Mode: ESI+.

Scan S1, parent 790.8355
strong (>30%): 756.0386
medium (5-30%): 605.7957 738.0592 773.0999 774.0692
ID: Best ion formula, uncertain: C53H108NO2+. A better scan would help confirm this. Some main peaks are unassigned, so the spectrum may be mixed. RT = 71.8 min

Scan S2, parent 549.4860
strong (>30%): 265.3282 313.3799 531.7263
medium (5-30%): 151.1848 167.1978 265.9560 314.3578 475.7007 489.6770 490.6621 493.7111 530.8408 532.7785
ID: The ion is C35H65O4+. A better scan would help confirm this. RT = 71.7 min

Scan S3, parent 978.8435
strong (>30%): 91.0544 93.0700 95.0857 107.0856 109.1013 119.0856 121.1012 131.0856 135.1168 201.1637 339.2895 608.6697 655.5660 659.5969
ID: Best ion formula, uncertain: C61H113NNaO6+. This ion alone may not settle the call. RT = 71.7 min.
Annotated peaks: 608.6697 C41H86NO+; 339.2895 C21H39O3+; 201.1637 C15H21+; 135.1168 C10H15+; 131.0856 C10H11+; 121.1012 C9H13+; 119.0856 C9H11+; 109.1013 C8H13+; 107.0856 C8H11+; 95.0857 C7H11+; 93.0700 C7H9+; 91.0544 C7H7+

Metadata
Source: Homo sapiens
Instrument: LTQ Orbitrap Velos
Treatment: icMERS-CoV infection
Time: 12 h
Material: primary human airway epithelial cells
Method: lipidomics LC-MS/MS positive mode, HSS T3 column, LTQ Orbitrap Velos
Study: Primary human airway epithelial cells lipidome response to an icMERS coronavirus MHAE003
